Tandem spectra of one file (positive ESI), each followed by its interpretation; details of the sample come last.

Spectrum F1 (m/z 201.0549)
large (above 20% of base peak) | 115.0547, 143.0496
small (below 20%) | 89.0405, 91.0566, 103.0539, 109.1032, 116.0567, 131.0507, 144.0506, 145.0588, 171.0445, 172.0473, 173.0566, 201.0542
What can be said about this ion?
Composition C12H9O3+; not identified further. Class: Benzodioxoles. (p = 1.00). Observed at 6.0 min.
Peaks: 201.0542 C12H9O3+ (precursor) | 171.0445 C11H7O2+ (CH2O lost) | 143.0496 C10H7O+ (C2H2O2 lost) | 115.0547 C9H7+ (C3H2O3 lost) | 103.0539 C8H7+ (C4H2O3 lost)
Candidates, with the chance of each: 0.30 Piperic Acid, O=C(O)C=CC=Cc1ccc2c(c1)OCO2 as [M+H-H2O]+ | 0.03 4-(1,3-benzodioxol-5-ylmethylidene)cyclobut-2-en-1-one, O=C1C=CC1=Cc1ccc2c(c1)OCO2 as [M+H]+ | 0.67 not listed

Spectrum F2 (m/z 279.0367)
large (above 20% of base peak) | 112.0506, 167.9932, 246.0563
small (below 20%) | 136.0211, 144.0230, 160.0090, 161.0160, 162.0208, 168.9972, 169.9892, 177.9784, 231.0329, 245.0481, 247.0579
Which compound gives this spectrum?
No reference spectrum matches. Tentative formulas, best first: C11H11N4OS2+ (score 0.72, explains 76%). The first would be C11H10N4OS2 as [M+H]+. Under C11H11N4OS2+: assigned ions: 245.0481 C11H9N4OS+, 231.0329 C10H7N4OS+, 167.9932 C7H6NS2+, 161.0160 C8H5N2S+, 144.0230 C4H6N3OS+, 136.0211 C7H6NS+, 112.0506 C4H6N3O+. Observed at 3.8 min.

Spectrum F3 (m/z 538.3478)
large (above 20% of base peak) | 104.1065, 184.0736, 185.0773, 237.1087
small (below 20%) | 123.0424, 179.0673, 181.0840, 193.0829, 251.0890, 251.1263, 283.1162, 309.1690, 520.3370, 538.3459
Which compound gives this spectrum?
C26H53NO8P+; most likely C26H52NO8P as [M+H]+. No structure assigned. This scan alone may not settle the call. (p = 0.82). Observed at 5.9 min.
Peaks: 538.3459 C26H53NO8P+ (precursor) | 520.3370 C26H51NO7P+ (H2O lost) | 184.0736 C5H15NO4P+ | 104.1065 C5H14NO+

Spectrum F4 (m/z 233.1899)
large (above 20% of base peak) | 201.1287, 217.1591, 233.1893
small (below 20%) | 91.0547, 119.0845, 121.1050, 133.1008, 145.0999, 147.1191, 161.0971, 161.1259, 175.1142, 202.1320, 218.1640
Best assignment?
Tentative composition C16H25O+. The call may need more than this one scan. (p = 0.81). Observed at 5.3 min.
Peaks: 233.1893 C16H25O+ (precursor) | 217.1591 C15H21O+ (CH4 lost) | 133.1008 C10H13+ | 119.0845 C9H11+ | 91.0547 C7H7+

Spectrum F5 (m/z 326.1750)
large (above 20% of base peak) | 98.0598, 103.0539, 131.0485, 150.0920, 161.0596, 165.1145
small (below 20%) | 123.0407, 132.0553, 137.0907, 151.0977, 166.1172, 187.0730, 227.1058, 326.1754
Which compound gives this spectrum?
[M+H]+ of C20H23NO3; best candidate, uncertain: O=C(C=CC=CCCC=Cc1ccc2c(c1)OCO2)N1CCCC1. Class: Benzodioxoles. (p = 0.69). Observed at 6.6 min.
Peaks: 326.1754 C20H24NO3+ (precursor) | 227.1058 C15H15O2+ (C5H9NO lost) | 165.1145 C10H15NO+• | 161.0596 C10H9O2+ | 150.0920 C9H12NO+ | 131.0485 C9H7O+ | 103.0539 C8H7+ | 98.0598 C5H8NO+
Candidates for C20H23NO3 [M+H]+, with the chance of each: 0.69 O=C(C=CC=CCCC=Cc1ccc2c(c1)OCO2)N1CCCC1 | 0.31 not listed

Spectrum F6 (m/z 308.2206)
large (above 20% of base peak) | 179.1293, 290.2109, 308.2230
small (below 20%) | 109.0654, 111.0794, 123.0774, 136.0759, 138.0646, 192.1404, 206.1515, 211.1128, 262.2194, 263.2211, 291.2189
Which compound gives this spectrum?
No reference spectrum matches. No confident formula. By mass alone: 136.0759 C8H10NO+. Often a marker: 136.0759 (tyrosine immonium); isomers are possible. Observed at 4.8 min.

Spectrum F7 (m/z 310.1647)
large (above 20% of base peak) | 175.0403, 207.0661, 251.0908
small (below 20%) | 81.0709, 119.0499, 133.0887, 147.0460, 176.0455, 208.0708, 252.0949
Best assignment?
Tentative composition C16H24NO5+. The call may need more than this one scan. (p = 0.68). Observed at 2.1 min.
Peaks: 251.0908 C13H15O5+ (C3H9N lost) | 207.0661 C11H11O4+ | 119.0499 C8H7O+

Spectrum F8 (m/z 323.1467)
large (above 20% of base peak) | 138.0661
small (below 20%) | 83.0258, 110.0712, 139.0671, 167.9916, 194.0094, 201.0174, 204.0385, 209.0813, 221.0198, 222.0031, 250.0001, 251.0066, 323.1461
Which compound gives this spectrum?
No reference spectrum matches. No confident formula. By mass alone: 138.0661 C6H8N3O+, 110.0712 C5H8N3+. Observed at 4.4 min.

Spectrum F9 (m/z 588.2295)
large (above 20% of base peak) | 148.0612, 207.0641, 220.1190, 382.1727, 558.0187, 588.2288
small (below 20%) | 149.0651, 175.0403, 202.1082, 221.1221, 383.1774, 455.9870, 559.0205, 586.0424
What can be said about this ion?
Tentative composition C27H34N5O10+. (p = 0.54). Observed at 3.5 min.
Peaks: 588.2288 C27H34N5O10+ (precursor) | 382.1727 C16H24N5O6+ | 220.1190 C10H14N5O+
Candidates for C27H33N5O10 [M+H]+, with the chance of each: 0.10 COc1cc(C=CC(=O)OCC2OC(OCC(C)=CCNc3ncnc4nc[nH]c34)C(O)C(O)C2O)cc(OC)c1O (in silico) | 0.90 not listed

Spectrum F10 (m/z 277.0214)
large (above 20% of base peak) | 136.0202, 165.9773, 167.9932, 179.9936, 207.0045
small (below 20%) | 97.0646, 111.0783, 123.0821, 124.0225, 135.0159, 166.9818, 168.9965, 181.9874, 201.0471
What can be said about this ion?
C11H9N4OS2+; most likely C11H8N4OS2 as [M+H]+. No structure assigned. (p = 0.77). Observed at 5.4 min.
Peaks: 207.0045 C9H7N2S2+ (C2H2N2O lost) | 201.0471 C11H9N2S+ (N2OS lost) | 179.9936 C8H6NS2+ (C3H3N3O lost) | 167.9932 C7H6NS2+ | 165.9773 C7H4NS2+
Candidates for C11H8N4OS2 [M+H]+, with the chance of each: 0.15 O=C(Cn1cncn1)Sc1nc2ccccc2s1 (in silico) | 0.85 not listed

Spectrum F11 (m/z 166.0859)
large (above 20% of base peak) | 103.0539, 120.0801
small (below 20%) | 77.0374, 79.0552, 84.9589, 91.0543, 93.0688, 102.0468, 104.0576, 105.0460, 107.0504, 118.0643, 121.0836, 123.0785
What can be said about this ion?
[M+H]+ of C9H11NO2, probably Phenylalanine, NC(Cc1ccccc1)C(=O)O. Class: Carboxylic acids and derivatives. This scan alone may not settle the call. (p = 0.82). Observed at 0.3 min.
Peaks: 120.0801 C8H10N+ phenylalanine immonium | 118.0643 C8H8N+ (CH4O2 lost) | 103.0539 C8H7+ (CH5NO2 lost) | 91.0543 C7H7+ benzyl/tropylium | 79.0552 C6H7+ (*c1ccccc1)
Candidates for C9H11NO2 [M+H]+, with the chance of each: 0.82 Phenylalanine, NC(Cc1ccccc1)C(=O)O | 0.18 not listed

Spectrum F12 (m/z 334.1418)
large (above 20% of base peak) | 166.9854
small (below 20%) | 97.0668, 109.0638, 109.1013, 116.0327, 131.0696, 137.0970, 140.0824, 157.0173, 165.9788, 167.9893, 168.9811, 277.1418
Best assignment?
Composition C19H21NNaO3+; not identified further. Another ion of the same compound would help confirm this. Much of the strong signal is not assigned to this ion. Observed at 6.6 min.

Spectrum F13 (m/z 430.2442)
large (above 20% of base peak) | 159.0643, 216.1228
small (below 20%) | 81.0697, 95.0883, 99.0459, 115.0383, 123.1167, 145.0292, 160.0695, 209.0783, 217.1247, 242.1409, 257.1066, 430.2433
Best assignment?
[M+H]+ of C21H35NO8, probably COC(=O)CCC(=O)OCCN1C(C)(C)CC(OC(=O)CCC(=O)OC)CC1(C)C. Class: Carboxylic acids and derivatives. (p = 0.77). Observed at 3.9 min.
Peaks: 430.2433 C21H36NO8+ (precursor) | 216.1228 C10H18NO4+ | 159.0643 C7H11O4+ (*CCOC(=O)CCC(=O)OC) | 123.1167 C9H15+ | 115.0383 C5H7O3+ (*C(=O)CCC(=O)OC) | 81.0697 C6H9+
Candidates for C21H35NO8 [M+H]+, with the chance of each: 0.77 COC(=O)CCC(=O)OCCN1C(C)(C)CC(OC(=O)CCC(=O)OC)CC1(C)C | 0.23 not listed

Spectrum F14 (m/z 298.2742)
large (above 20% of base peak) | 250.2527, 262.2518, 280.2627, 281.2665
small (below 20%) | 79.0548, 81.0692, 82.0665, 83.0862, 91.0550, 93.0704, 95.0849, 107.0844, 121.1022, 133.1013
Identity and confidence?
C18H36NO2+; most likely C18H35NO2 as [M+H]+. No structure assigned. (p = 0.96). Observed at 6.4 min.
Peaks: 280.2627 C18H34NO+ (H2O lost) | 262.2518 C18H32N+ (2 H2O lost) | 250.2527 C17H32N+ (CH4O2 lost) | 133.1013 C10H13+ | 95.0849 C7H11+ | 93.0704 C7H9+ | 91.0550 C7H7+ | 83.0862 C6H11+ | 81.0692 C6H9+ | 79.0548 C6H7+

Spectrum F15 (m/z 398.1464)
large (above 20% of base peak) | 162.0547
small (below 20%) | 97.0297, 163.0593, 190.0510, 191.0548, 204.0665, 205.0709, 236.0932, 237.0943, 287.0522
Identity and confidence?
C18H24NO9+; most likely C18H23NO9 as [M+H]+. No structure assigned. (p = 0.71). Observed at 3.6 min.
Peaks: 162.0547 C9H8NO2+
Candidates for C18H23NO9 [M+H]+, with the chance of each: 0.14 CCOC(=O)CC1C(=O)Nc2c(OC3OC(CO)C(O)C(O)C3O)cccc21 (in silico) | 0.86 not listed

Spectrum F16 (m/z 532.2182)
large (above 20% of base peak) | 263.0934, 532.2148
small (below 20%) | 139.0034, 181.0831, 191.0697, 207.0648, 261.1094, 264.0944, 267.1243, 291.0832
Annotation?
Tentative composition C27H34NO10+. (p = 0.71). Observed at 4.0 min.
Peaks: 532.2148 C27H34NO10+ (precursor) | 263.0934 C17H13NO2+• | 207.0648 C11H11O4+ | 191.0697 C11H11O3+

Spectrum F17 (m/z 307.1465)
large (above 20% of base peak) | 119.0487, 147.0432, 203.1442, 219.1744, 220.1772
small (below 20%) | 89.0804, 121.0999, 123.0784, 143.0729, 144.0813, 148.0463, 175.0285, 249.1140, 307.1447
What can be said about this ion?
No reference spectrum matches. Tentative formulas, best first: C16H23N2O2S+ (score 0.23, explains 59%). By mass alone: 144.0813 C10H10N+. Observed at 5.1 min.

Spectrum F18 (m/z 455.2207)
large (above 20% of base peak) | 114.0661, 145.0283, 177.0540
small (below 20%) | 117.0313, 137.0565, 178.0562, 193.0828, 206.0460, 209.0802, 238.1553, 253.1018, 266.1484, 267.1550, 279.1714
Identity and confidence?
C25H31N2O6+; most likely C25H30N2O6 as [M+H]+. No structure assigned. Class: Cinnamic acids and derivatives. This scan alone may not settle the call. (p = 0.91). Observed at 4.8 min.
Peaks: 279.1714 C15H23N2O3+ | 267.1550 C10H23N2O6+ | 193.0828 C6H13N2O5+ | 177.0540 C10H9O3+ | 145.0283 C9H5O2+ | 137.0565 C3H9N2O4+
Candidates for C25H30N2O6 [M+H]+, with the chance of each: 0.19 COc1cc(C=CC(=O)NCCCCCNC(=O)C=Cc2ccc(O)c(OC)c2)ccc1O (in silico) | 0.81 not listed

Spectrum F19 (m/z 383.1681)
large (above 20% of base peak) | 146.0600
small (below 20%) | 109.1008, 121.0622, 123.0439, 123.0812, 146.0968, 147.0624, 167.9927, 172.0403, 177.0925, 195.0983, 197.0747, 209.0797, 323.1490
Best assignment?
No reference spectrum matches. No confident formula. By mass alone: 146.0968 C10H12N+, 123.0812 C8H11O+, 109.1008 C8H13+. Observed at 6.2 min.

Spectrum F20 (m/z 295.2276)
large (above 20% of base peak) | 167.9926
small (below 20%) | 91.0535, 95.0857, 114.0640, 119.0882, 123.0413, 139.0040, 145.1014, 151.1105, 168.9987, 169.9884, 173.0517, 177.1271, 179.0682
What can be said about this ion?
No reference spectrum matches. No confident formula. By mass alone: 95.0857 C7H11+, 91.0535 C7H7+. Observed at 5.2 min.

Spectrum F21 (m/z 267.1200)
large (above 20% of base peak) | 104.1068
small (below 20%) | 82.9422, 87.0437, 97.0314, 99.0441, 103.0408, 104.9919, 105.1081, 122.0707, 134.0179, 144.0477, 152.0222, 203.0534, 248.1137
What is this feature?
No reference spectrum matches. Tentative formulas, best first: C10H15N6O3+ (score 0.08, explains 57%). By mass alone: 122.0707 C6H8N3+, 104.1068 C5H14NO+, 99.0441 C5H7O2+, 87.0437 C4H7O2+. Often a marker: 104.1068 (choline); isomers are possible. Observed at 0.2 min.

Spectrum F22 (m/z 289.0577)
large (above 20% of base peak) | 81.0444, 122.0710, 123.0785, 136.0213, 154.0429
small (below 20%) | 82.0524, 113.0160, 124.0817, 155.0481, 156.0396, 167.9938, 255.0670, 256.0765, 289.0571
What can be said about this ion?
[M+H]+ of C13H12N4S2, probably Cc1ncc(CSc2nc3ccccc3s2)c(N)n1. (p = 0.74). Observed at 4.1 min.
Peaks: 289.0571 C13H13N4S2+ (precursor) | 256.0765 C13H12N4S+• | 167.9938 C7H6NS2+ (*Sc1nc2ccccc2s1) | 154.0429 C6H8N3S+ (*SCc1cnc(C)nc1N) | 136.0213 C7H6NS+ (*c1nc2ccccc2s1) | 123.0785 C6H9N3+• | 122.0710 C6H8N3+ (*Cc1cnc(C)nc1N) | 113.0160 C4H5N2S+ | 81.0444 C4H5N2+
Candidates for C13H12N4S2 [M+H]+, with the chance of each: 0.74 Cc1ncc(CSc2nc3ccccc3s2)c(N)n1 | 0.26 not listed

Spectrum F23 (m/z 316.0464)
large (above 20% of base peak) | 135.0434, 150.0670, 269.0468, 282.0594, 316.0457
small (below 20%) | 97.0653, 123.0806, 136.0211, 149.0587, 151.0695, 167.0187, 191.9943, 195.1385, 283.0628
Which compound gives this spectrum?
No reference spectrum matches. Tentative formulas, best first: C10H15NNaO7S+ (score 0.11, explains 67%). Mass differences fit H2S to 282.0594. By mass alone: 97.0653 C6H9O+. Observed at 5.5 min.

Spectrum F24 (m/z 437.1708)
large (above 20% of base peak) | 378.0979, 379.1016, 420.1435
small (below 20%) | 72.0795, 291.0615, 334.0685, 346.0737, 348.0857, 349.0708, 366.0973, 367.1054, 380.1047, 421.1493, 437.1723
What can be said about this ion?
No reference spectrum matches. Tentative formulas, best first: C16H29N4O8S+ (score 0.44, explains 75%). Mass differences fit NH3 to 420.1435, C3H9N to 378.0979. Observed at 4.2 min.

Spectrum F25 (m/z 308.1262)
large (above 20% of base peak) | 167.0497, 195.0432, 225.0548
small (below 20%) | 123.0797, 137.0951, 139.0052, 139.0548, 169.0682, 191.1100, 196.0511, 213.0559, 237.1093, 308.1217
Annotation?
[M+Na]+ of C17H19NO3, probably Piperine, O=C(C=CC=Cc1ccc2c(c1)OCO2)N1CCCCC1. Class: Benzodioxoles. Another ion of the same compound would help confirm this. (p = 0.87). Observed at 6.0 min.
Peaks: 225.0548 C14H9O3+ (C3H10NNa lost) | 196.0511 C13H8O2+• | 195.0432 C13H7O2+ | 167.0497 C12H7O+ | 139.0548 C11H7+ | 137.0951 C9H13O+ | 123.0797 C8H11O+

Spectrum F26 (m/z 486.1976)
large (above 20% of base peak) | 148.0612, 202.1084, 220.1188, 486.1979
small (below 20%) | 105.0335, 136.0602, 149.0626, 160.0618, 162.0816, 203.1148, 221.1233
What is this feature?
Tentative composition C23H28N5O7+. (p = 0.90). Observed at 3.4 min.
Peaks: 486.1979 C23H28N5O7+ (precursor) | 202.1084 C10H12N5+ | 160.0618 C7H6N5+ | 105.0335 C7H5O+

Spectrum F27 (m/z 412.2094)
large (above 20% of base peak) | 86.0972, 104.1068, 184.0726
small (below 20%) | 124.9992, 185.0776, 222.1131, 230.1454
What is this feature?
Tentatively the lipid LPC 9:1;O (C17H34NO8P, [M+H]+). (p = 0.73). Observed at 3.6 min.
Peaks: 222.1131 C12H16NO3+ | 184.0726 C5H15NO4P+ | 124.9992 C2H6O4P+ | 104.1068 C5H14NO+ | 86.0972 C5H12N+

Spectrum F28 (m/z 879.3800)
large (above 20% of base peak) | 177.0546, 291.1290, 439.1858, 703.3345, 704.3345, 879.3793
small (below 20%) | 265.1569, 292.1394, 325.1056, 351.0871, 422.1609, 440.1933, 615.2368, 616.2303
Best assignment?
Tentative composition C48H55N4O12+. (p = 0.63). Observed at 5.3 min.
Peaks: 879.3793 C48H55N4O12+ (precursor) | 615.2368 C39H35O7+ | 439.1858 C24H27N2O6+ | 422.1609 C24H24NO6+ | 292.1394 C12H22NO7+ | 291.1290 C10H19N4O6+ | 265.1569 C17H19N3+• | 177.0546 C10H9O3+

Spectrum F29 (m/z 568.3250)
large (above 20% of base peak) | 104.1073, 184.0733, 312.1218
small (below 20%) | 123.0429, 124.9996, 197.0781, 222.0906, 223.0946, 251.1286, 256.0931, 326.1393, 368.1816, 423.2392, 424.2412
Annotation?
Tentatively the lipid PC 18:1;O2 (C26H50NO10P, [M+H]+). (p = 0.56). Observed at 6.4 min.
Peaks: 423.2392 C23H35O7+ | 368.1816 C15H31NO7P+ | 256.0931 C8H19NO6P+ | 251.1286 C14H19O4+ | 222.0906 C15H12NO+ | 184.0733 C5H15NO4P+ | 124.9996 C2H6O4P+ | 104.1073 C5H14NO+

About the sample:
Source given for the study: food metagenome
Instrument: maXis
Preparation in this study: Ethanol extraction; C18 reversed-phase UHPLC; Bruker maXis Impact QTOF, positive polarity, LC-MS and LC-MS/MS.
Extract: ethanol
Food: Baked arepas filled with canned jam (diablito) and mayonesse
Setting: Amazon food
Material: food
Method: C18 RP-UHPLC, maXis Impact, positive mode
Title: UrbanizationGradient Foods
Tags: food, amazon
Repository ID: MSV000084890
